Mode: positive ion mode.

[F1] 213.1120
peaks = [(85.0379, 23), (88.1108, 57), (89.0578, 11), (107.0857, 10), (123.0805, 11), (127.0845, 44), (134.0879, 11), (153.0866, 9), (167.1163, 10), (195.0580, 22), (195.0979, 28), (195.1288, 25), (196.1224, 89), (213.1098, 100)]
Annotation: Small ions: 107.0857 C8H11+, 89.0578 C4H9O2+. Eluted at 0.4 min.

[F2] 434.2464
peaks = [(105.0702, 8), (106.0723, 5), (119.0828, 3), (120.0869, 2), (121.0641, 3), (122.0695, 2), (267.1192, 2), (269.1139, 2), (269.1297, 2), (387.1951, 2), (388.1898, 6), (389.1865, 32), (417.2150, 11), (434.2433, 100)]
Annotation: Best ion formula, uncertain: C26H32N3O3+. Estimated probability 0.78. Eluted at 0.5 min.
Fragment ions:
434.2433: C26H32N3O3+ precursor
417.2150: C26H29N2O3+ loss of NH3
389.1865: C24H25N2O3+ loss of C2H7N
388.1898: C25H26NO3+ loss of CH6N2
269.1139: C17H17O3+
122.0695: C6H8N3+
121.0641: C8H9O+
119.0828: C4H11N2O2+
105.0702: C8H9+

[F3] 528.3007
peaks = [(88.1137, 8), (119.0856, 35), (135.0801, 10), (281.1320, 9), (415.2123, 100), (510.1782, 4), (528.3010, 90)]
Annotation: Small ions: 119.0856 C9H11+. Tentative formulas, best first: C27H46NO7S+ (79% of fragment height). Eluted at 0.7 min.

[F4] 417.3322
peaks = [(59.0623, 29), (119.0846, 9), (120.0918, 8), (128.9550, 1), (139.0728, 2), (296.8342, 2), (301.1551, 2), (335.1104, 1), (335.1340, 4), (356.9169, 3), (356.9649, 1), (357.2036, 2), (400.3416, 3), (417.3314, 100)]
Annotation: Best ion formula, uncertain: C22H45N2O5+. Another ion of the same compound would help confirm this. Eluted at 0.8 min.

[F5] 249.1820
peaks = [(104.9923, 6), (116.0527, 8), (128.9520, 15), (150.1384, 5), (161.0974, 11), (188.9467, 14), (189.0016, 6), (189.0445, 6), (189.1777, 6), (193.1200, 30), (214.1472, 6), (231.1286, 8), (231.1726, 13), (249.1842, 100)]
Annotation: Losses from the precursor: H2O to 231.1726, C4H8 to 193.1200. Eluted at 0.9 min.

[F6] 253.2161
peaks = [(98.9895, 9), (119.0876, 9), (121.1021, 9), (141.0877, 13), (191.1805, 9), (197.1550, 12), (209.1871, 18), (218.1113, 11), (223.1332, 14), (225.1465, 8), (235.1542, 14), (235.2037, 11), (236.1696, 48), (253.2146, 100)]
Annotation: Best ion formula, uncertain: C16H29O2+. Eluted at 0.9 min.

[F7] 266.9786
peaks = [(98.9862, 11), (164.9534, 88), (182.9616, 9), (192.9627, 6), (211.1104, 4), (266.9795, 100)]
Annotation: Reads as inorganic or metal-containing ion. Estimated probability 0.80. Eluted at 0.9 min.

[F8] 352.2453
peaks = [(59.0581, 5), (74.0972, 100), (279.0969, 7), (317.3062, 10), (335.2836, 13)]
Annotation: Small ions: 74.0972 C4H12N+. Tentative formulas, best first: C20H34NO4+ (45% of fragment height). Eluted at 1.1 min.

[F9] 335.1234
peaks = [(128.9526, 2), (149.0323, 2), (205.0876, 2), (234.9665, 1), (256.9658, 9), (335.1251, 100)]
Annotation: Composition C19H20NaO4+; not identified further. Another ion of the same compound would help confirm this. Eluted at 1.3 min.

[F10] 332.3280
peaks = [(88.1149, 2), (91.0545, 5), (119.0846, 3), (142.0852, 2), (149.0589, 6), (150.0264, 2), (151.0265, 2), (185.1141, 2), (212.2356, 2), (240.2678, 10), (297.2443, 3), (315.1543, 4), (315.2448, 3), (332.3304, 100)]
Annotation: Best ion formula, uncertain: C23H42N+. A better scan would help confirm this. Eluted at 1.6 min.

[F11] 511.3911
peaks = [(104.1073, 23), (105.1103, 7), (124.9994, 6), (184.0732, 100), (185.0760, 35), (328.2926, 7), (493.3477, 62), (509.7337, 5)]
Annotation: Best ion formula, uncertain: C25H56N2O6P+. A better scan would help confirm this. Estimated probability 0.69. Eluted at 2.0 min.
Fragment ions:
104.1073: C5H14NO+

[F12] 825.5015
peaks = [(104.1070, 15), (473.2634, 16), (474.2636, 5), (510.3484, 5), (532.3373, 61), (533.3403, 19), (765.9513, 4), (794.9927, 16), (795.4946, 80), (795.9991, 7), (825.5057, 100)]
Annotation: Losses from the precursor: CH2O to 795.4946. Small ions: 104.1070 C5H14NO+. Eluted at 2.1 min.

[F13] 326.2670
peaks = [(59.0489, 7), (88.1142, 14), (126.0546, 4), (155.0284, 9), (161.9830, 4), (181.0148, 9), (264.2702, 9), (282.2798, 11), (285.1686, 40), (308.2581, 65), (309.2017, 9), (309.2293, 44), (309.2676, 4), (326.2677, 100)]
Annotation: Losses from the precursor: H2O to 308.2581. Small ions: 59.0489 C3H7O+. Eluted at 2.3 min.

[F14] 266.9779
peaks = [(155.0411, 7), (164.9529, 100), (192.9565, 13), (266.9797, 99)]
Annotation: Reads as inorganic or metal-containing ion. Estimated probability 0.80. Eluted at 2.7 min.

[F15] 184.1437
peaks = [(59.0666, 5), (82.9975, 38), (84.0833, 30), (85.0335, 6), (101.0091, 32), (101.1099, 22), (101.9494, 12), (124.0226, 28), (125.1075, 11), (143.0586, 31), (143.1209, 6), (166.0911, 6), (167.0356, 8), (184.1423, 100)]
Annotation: Best ion formula, uncertain: C9H18N3O+. Another ion of the same compound would help confirm this. Eluted at 2.8 min.

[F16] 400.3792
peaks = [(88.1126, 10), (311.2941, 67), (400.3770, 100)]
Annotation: Best ion formula, uncertain: C24H50NO3+. Estimated probability 0.72. Eluted at 3.1 min.
Structure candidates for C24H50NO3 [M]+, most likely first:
2-hydroxyethyl-dimethyl-(2-octadecanoyloxyethyl)azanium, CCCCCCCCCCCCCCCCCC(=O)OCC[N+](C)(C)CCO, p=0.14
not listed, p=0.86
Fragment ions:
400.3770: C24H50NO3+ precursor
311.2941: C20H39O2+ loss of C4H11NO
88.1126: C5H14N+

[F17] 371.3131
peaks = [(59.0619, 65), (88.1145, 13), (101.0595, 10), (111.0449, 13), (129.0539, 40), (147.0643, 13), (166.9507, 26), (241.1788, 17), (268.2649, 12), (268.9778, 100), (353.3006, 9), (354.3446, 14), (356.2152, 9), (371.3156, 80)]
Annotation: Best ion formula, uncertain: C22H43O4+. A better scan would help confirm this. Eluted at 3.5 min.

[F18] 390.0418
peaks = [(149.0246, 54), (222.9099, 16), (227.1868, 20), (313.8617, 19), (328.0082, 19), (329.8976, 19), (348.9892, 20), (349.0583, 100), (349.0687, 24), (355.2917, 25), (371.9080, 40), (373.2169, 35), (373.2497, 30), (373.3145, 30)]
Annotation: No annotation. Eluted at 3.9 min.

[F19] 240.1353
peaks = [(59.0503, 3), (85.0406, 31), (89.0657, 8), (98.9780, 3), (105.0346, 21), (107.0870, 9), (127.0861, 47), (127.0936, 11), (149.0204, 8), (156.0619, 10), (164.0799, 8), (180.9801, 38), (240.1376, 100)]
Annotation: Small ions: 107.0870 C8H11+, 85.0406 C3H5N2O+, 59.0503 C3H7O+. Eluted at 4.4 min.

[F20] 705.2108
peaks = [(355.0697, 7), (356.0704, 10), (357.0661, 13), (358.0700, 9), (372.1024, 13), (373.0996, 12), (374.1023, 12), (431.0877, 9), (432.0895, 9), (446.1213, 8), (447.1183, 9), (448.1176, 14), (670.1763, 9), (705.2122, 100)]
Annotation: Losses from the precursor: H2O + NH3 to 670.1763. Eluted at 4.8 min.

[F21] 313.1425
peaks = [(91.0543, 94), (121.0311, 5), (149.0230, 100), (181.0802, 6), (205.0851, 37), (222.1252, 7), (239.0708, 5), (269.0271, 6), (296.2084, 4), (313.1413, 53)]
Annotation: Likely Benzyl butyl phthalate, CCCCOC(=O)c1ccccc1C(=O)OCc1ccccc1 or a close isomer (C19H20O4, [M+H]+). Estimated probability 0.81. Eluted at 6.5 min.
Structure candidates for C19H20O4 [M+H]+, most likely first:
Benzyl butyl phthalate, CCCCOC(=O)c1ccccc1C(=O)OCc1ccccc1, p=0.45
not listed, p=0.55
Fragment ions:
313.1413: C19H21O4+ precursor
239.0708: C15H11O3+ loss of C4H10O
205.0851: C12H13O3+
149.0230: C8H5O3+
91.0543: C7H7+

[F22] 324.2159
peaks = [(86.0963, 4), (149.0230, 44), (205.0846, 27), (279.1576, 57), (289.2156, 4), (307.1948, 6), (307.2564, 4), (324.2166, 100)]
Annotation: Losses from the precursor: C2H7N to 279.1576. Tentative formulas, best first: C18H30NO4+ (53% of fragment height). Assuming C18H30NO4+: peaks explained: 279.1576 C16H23O4+, 149.0230 C8H5O3+, 86.0963 C5H12N+. Eluted at 6.6 min.

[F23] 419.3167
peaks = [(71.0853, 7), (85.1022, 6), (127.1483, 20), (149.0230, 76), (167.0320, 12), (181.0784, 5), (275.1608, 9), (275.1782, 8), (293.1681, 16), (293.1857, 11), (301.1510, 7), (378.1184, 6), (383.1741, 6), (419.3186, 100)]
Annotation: Likely formula C26H42O4 ([M+H]+, ion C26H43O4+). Estimated probability 0.75. Eluted at 6.6 min.
Fragment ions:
419.3186: C26H43O4+ precursor
275.1608: C17H23O3+
167.0320: C8H7O4+
149.0230: C8H5O3+
127.1483: C9H19+
85.1022: C6H13+
71.0853: C5H11+

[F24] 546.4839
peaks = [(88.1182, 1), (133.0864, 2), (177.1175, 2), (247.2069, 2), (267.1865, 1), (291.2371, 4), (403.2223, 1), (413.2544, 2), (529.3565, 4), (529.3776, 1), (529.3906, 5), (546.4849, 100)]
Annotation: Composition C33H65NNaO3+; not identified further. Another ion of the same compound would help confirm this. Eluted at 6.6 min.

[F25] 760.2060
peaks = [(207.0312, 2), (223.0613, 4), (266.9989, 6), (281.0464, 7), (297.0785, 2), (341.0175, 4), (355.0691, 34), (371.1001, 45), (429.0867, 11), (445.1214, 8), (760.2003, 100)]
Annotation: Reads as siloxane background ion. Estimated probability 0.95. Eluted at 6.8 min.

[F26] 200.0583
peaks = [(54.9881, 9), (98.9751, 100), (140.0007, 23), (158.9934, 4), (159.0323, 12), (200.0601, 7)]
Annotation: Likely calcium adduct ion: CaC7H14NO3+. Estimated probability 0.58. Eluted at 6.9 min.

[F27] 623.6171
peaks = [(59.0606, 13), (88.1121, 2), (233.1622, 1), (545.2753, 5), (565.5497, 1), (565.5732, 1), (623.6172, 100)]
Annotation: Small ions: 88.1121 C5H14N+, 59.0606 C2H7N2+. Eluted at 7.8 min.

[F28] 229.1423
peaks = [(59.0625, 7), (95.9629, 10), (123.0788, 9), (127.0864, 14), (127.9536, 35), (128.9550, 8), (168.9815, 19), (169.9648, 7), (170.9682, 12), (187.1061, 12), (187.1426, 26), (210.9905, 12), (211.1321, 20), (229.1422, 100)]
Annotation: Best ion formula, uncertain: C12H21O4+. This spectrum alone may not be enough to confirm it. Eluted at 8.7 min.

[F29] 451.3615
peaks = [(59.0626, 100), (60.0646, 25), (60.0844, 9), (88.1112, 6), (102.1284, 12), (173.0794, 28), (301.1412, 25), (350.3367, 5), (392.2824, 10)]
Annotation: Small ions: 102.1284 C6H16N+, 88.1112 C5H14N+. Eluted at 8.8 min.

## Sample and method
Material: lipid standards
Run type: standard
Method: positive mode QTOF
Study: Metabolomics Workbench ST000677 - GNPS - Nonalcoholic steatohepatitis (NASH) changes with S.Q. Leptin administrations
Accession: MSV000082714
